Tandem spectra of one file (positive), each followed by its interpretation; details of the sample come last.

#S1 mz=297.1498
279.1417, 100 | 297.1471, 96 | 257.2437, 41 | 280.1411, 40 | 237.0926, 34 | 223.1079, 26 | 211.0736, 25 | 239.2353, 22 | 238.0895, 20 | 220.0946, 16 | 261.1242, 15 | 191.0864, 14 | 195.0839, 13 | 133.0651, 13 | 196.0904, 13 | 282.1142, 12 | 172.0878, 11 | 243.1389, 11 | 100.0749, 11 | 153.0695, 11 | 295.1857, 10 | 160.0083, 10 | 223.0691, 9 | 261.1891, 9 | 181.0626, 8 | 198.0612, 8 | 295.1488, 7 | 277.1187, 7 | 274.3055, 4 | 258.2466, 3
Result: Tentative composition C19H21O3+. Eluted at 181 s.

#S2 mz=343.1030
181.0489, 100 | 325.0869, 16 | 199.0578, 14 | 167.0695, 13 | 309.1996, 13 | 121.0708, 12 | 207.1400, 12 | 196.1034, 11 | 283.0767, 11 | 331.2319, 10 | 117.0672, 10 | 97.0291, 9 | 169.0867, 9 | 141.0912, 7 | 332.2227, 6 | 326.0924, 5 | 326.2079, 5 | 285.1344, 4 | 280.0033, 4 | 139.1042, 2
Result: Tentative composition C15H19O9+. Estimated probability 0.81. Eluted at 181 s.
Peak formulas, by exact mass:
- 97.0291 = C5H5O2+
- 141.0912 = C8H13O2+
- 167.0695 = C9H11O3+
- 169.0867 = C9H13O3+
- 181.0489 = C9H9O4+

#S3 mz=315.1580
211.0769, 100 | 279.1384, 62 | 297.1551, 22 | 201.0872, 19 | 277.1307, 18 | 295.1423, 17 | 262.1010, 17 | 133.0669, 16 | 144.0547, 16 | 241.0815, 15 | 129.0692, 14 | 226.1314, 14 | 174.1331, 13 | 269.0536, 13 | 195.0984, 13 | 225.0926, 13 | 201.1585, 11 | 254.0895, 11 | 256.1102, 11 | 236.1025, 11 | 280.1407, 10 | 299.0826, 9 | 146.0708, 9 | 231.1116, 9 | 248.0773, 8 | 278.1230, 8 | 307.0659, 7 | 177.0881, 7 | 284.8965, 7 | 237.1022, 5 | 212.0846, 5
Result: Likely formula C19H22O4 ([M+H]+, ion C19H23O4+). Eluted at 176 s.

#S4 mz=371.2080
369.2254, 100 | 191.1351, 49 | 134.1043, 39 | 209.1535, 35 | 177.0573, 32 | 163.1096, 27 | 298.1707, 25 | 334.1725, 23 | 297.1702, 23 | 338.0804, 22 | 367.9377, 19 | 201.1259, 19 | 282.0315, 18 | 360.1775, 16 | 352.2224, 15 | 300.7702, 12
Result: Tentative composition C19H31O7+. This scan alone may not settle the call. Some main peaks are unassigned, so the spectrum may be mixed. Eluted at 184 s.

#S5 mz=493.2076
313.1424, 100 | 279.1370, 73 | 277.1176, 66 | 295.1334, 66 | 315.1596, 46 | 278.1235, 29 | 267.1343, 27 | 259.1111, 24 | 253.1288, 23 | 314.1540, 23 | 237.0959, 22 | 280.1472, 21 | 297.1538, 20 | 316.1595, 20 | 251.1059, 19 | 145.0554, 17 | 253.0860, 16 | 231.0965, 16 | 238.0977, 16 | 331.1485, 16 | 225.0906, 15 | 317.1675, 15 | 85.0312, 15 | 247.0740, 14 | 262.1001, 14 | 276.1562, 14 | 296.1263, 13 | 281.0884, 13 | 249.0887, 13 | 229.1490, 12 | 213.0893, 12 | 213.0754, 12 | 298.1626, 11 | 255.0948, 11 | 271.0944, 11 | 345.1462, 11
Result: Likely formula C25H32O10 ([M+H]+, ion C25H33O10+). Estimated probability 0.73. Eluted at 176 s.
Peak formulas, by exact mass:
- 213.0754 = C10H13O5+
- 213.0893 = C14H13O2+
- 225.0906 = C15H13O2+
- 237.0959 = C9H17O7+
- 238.0977 = C16H14O2+•
- 247.0740 = C17H11O2+
- 251.1059 = C17H15O2+
- 253.0860 = C16H13O3+
- 253.1288 = C10H21O7+
- 259.1111 = C19H15O+
- 262.1001 = C18H14O2+•
- 271.0944 = C16H15O4+
- 279.1370 = C19H19O2+
- 280.1472 = C19H20O2+•
- 281.0884 = C10H17O9+
- 295.1334 = C19H19O3+
- 296.1263 = C15H20O6+•
- 297.1538 = C12H25O8+
- 313.1424 = C19H21O4+
- 315.1596 = C19H23O4+
- 345.1462 = C23H21O3+
Candidates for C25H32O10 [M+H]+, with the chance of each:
- CC12CC(c3ccoc3)OC(=O)C1=CCC1(C)C(OC3OC(CO)C(O)C(O)C3O)CC(=O)CC21 (0.17)
- none of these (0.83)

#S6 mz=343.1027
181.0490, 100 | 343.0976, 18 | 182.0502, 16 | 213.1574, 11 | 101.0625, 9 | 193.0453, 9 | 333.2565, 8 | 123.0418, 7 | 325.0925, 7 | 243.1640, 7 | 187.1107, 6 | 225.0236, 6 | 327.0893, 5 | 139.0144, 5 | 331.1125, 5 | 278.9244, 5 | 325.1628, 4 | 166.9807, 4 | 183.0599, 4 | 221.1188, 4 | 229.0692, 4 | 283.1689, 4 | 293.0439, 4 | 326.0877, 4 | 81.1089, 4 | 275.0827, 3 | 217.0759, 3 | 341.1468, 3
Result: Tentative composition C15H19O9+. Estimated probability 0.68. Eluted at 182 s.
Peak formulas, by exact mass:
- 181.0490 = C9H9O4+
- 187.1107 = C13H15O+
- 225.0236 = C6H9O9+
- 229.0692 = C10H13O6+
- 325.0925 = C15H17O8+

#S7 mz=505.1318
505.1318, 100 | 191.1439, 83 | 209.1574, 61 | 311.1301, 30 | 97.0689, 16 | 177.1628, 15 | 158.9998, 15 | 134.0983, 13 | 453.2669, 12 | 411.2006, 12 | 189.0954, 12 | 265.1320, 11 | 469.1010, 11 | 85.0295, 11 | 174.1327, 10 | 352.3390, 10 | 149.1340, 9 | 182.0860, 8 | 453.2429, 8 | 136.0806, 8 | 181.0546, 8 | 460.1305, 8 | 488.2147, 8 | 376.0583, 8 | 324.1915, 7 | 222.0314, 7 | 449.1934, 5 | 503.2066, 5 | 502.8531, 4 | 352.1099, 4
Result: Tentative composition C22H26NaO12+. This scan alone may not settle the call. Eluted at 182 s.

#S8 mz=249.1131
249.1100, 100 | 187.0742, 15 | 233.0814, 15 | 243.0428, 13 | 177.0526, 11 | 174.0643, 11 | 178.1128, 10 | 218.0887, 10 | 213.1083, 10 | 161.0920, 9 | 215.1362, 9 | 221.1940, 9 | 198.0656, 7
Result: Tentative composition C14H17O4+. This scan alone may not settle the call. Eluted at 186 s.

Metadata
Source: Homo sapiens
Acquired on: maXis
Study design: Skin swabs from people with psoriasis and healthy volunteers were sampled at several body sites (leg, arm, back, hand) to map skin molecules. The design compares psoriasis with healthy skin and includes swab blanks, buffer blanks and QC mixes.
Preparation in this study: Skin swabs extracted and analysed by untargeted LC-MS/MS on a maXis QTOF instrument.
Material: skin swab
Clinical group: psoriasis
Study: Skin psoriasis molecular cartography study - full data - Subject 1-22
Tags: Skin, Psoriasis
